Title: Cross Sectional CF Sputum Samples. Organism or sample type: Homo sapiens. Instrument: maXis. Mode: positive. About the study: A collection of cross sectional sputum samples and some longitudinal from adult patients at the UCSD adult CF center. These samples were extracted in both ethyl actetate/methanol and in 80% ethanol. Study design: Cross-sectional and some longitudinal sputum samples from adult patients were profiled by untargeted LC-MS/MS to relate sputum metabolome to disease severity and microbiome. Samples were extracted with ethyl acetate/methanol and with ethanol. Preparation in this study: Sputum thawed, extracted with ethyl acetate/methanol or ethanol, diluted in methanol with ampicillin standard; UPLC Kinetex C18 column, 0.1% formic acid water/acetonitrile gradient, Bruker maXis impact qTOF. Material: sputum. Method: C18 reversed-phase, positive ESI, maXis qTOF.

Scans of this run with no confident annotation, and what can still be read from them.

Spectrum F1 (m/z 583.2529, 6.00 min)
437.193;1000 C24H30NaO6+
438.194;226
338.962;161
86.100;150
110.070;146
199.180;144
242.918;144
565.244;138 C30H38NaO9+
225.162;125
352.235;121 C22H33NaO2+•
568.225;121 C29H37NaO10+•
233.169;119
272.118;119
326.072;117
441.118;117 C21H22NaO9+
466.026;115
409.185;109
169.093;107
194.115;107
298.118;107
452.890;103
362.930;101
136.075;99
167.091;99 C6H15O5+
208.035;97
289.132;97
376.965;97
382.209;97
415.186;97 C25H28NaO4+
409.048;95
330.246;93
286.178;91
344.160;91
437.971;91
268.264;89
394.916;89
What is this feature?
Tentative composition C30H40NaO10+. This scan alone may not settle the call. Confidence 0.77.

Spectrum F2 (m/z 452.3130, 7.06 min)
280.299;1000 C19H38N+
281.303;405
298.310;186 C19H40NO+
452.310;156 precursor
80.973;128 H2O3P+
434.303;122 C22H45NO5P+
202.176;116
203.978;104
98.983;98 H4O4P+
306.127;95
123.117;93 C9H15+
337.196;91
163.100;90
179.006;90
101.061;88 C5H9O2+
97.096;85
225.143;83
300.305;77
162.049;75
186.077;75
266.062;75
111.117;74 C8H15+
229.104;74
301.936;74
140.065;72
338.281;72 C17H41NO3P+
400.852;71
245.226;69 C18H29+
282.304;69
341.304;69 C21H41O3+
406.098;66
113.113;64
419.988;61
92.085;59
197.973;59
299.310;59
Which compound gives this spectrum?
Tentative composition C22H47NO6P+. Confidence 0.60.

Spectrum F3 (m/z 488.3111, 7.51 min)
445.268;1000 C21H43NaO6P+
176.991;892 C3H7NaO5P+
427.255;344 C21H41NaO5P+
447.284;330
446.274;250
120.968;224 C2H2O4P+
488.309;222 precursor
365.297;196
135.002;172
348.366;172
225.117;170
445.345;165
177.992;156
97.027;127 C3H6NaO2+
175.086;127
93.933;125
215.116;125
219.129;123
220.034;123 C5H12NNaO5P+
145.100;120
196.014;120
426.174;120
428.268;120
318.131;118
165.144;116
253.823;111
282.288;109
371.217;109
448.291;109
315.180;106
145.992;104
396.268;104 C22H39NO3P+
444.208;104
257.080;99
311.181;99
444.741;99
What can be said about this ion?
A weak lead: LPE O-18:1, C23H48NO6P, [M+Na]+. Confidence 0.64.

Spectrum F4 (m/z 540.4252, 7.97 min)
270.279;1000 C17H36NO+
540.423;414 precursor
197.084;357 C13H11NO+•
169.087;316 C9H13O3+
297.168;268 C16H25O5+
271.280;254
298.169;105
104.112;97
153.053;97
256.284;96
269.129;95
497.303;93
219.176;90
135.007;89
195.800;83
102.092;80
97.867;79
176.105;79
197.892;78
368.323;78
170.086;76
270.024;75
463.998;75
88.072;74
115.077;74
151.916;74
176.990;74
165.052;73
207.064;73 C11H11O4+
343.202;71
408.273;71
538.618;70
87.081;69 C5H11O+
155.111;69
110.072;66
197.221;66
Annotation?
Tentative composition C31H58NO6+. Confidence 0.60.

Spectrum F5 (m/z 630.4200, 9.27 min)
251.090;1000 C13H15O5+
269.102;979 C13H17O6+
211.095;546
233.079;546
252.095;457
325.165;339 C17H25O6+
396.278;305
187.072;296
309.147;266 C20H21O3+
278.135;239
205.089;232 C15H11N+•
284.150;229 C14H22NO5+
223.098;211 C15H13NO+•
234.147;211 C14H20NO2+
326.162;211 C16H24NO6+
381.226;204 C21H33O6+
308.151;202 C16H22NO5+
568.413;202
131.086;197 C10H11+
262.141;195
223.061;181 C11H11O5+
327.175;167 C24H23O+
275.100;161 C11H17NO7+•
167.106;151 C10H15O2+
183.067;149 C12H9NO+•
382.007;147
451.284;147
119.092;145
463.227;145
410.288;142
163.072;140
312.125;140 C18H18NO4+
344.166;140 C23H22NO2+
154.085;135
328.003;135
331.150;135
What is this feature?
Tentative composition C33H60NO10+. Confidence 0.54.

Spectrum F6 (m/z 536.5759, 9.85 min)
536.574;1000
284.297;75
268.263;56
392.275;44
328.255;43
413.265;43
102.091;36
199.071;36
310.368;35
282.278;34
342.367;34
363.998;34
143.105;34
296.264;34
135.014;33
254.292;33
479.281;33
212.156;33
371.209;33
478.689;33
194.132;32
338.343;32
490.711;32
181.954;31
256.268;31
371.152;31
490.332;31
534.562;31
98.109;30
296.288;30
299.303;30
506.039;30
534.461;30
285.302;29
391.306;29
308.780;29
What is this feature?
Tentative composition C36H74NO+.

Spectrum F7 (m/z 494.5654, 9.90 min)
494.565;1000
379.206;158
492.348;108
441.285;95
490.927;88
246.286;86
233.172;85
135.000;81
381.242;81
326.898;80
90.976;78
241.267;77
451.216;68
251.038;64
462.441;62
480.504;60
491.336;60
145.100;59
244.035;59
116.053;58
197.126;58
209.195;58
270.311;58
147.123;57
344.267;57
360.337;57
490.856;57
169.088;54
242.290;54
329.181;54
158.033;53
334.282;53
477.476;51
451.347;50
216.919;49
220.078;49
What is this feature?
Tentative composition C34H72N+.

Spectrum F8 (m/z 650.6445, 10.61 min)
264.268;1000 C18H34N+
323.295;348 C21H39O2+
265.273;293
632.635;188 C42H82NO2+
648.447;182
252.265;155
256.278;125
368.386;123 C24H50NO+
280.098;116
265.308;114
175.133;105 C9H19O3+
99.084;104
123.118;102 C9H15+
248.249;98
302.303;98 C18H40NO2+
189.119;95
216.814;93
164.924;90
240.937;90
266.076;90
363.301;89
648.566;89
96.086;87
113.071;87
253.271;87
205.783;86
395.272;86
621.177;86
177.086;84
337.303;84
182.083;83
184.886;83
223.102;83
232.911;83
149.134;81
211.199;80
Identity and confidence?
C42H84NO3+; most likely C42H83NO3 as [M+H]+. No structure assigned. Class: Sphingolipids. Confidence 0.74.

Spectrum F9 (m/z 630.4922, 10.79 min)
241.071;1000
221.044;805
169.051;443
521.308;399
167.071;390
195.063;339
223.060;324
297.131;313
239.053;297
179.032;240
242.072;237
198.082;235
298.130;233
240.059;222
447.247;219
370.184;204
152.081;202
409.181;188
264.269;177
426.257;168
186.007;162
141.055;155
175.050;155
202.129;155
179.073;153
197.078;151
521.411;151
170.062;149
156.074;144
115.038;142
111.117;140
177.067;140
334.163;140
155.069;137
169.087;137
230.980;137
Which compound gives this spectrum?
Tentative composition C35H68NO8+.

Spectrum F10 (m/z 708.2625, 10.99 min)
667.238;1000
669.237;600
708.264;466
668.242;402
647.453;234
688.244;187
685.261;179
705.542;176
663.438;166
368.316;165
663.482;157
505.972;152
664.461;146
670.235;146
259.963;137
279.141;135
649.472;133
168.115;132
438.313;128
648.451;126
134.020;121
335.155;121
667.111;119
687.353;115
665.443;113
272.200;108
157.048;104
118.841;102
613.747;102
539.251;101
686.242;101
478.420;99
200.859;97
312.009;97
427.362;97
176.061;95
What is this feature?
Ranked ion formulas (unconfirmed): C37H42NO13+ 0.10.

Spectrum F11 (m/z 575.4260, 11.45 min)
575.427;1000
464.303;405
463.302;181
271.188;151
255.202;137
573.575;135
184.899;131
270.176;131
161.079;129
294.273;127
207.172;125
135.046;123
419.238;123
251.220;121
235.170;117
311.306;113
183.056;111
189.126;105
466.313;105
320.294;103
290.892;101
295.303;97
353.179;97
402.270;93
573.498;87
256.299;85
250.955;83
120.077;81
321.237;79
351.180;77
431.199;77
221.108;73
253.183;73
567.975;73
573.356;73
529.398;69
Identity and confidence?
Tentative composition C33H60NaO6+. This scan alone may not settle the call.

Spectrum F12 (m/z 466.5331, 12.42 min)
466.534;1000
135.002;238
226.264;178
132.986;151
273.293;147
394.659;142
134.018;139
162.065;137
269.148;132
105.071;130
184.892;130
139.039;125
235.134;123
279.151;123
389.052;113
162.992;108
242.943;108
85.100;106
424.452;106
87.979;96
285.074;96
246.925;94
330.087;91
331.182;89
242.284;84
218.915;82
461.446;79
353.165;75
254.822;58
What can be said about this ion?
Tentative composition C32H68N+. Some main peaks are unassigned, so the spectrum may be mixed.

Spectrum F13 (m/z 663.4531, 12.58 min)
495.263;1000 C30H40O4P+
551.328;901 C34H48O4P+
439.201;552 C26H32O4P+
607.390;416 C38H56O4P+
496.268;396
552.328;379
608.398;224 C38H57O4P+•
440.205;165
553.327;155
663.451;142 precursor
497.272;137
307.109;94 C16H20O4P+
383.136;87
216.924;86
609.394;86
363.166;85
328.089;82
551.411;82
439.275;79
175.073;71
226.950;66
379.420;62
346.821;60
266.319;59
554.356;59
149.126;58
268.292;57
607.548;57
204.985;56
324.660;56
475.368;55
607.458;55
136.106;54
337.248;53
178.050;52
199.099;52
What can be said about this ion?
[M+H]+ of C42H63O4P, probably Tris(2,4-di-tert-butylphenyl)phosphate, CC(C)(C)c1ccc(OP(=O)(Oc2ccc(C(C)(C)C)cc2C(C)(C)C)Oc2ccc(C(C)(C)C)cc2C(C)(C)C)c(C(C)(C)C)c1. Class: Organic phosphoric acids and derivatives. Confidence 0.81.
Candidates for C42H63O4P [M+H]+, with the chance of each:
Tris(2,4-di-tert-butylphenyl)phosphate, CC(C)(C)c1ccc(OP(=O)(Oc2ccc(C(C)(C)C)cc2C(C)(C)C)Oc2ccc(C(C)(C)C)cc2C(C)(C)C)c(C(C)(C)C)c1 0.81
other 0.19

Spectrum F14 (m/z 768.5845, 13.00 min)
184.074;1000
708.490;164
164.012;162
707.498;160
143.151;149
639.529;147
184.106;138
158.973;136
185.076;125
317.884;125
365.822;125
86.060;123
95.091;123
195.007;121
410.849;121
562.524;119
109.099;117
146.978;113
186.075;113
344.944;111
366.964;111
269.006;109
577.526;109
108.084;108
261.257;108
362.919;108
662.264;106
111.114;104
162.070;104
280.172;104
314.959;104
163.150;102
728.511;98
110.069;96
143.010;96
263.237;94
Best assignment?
Tentative composition C44H83NO7P+. This scan alone may not settle the call.
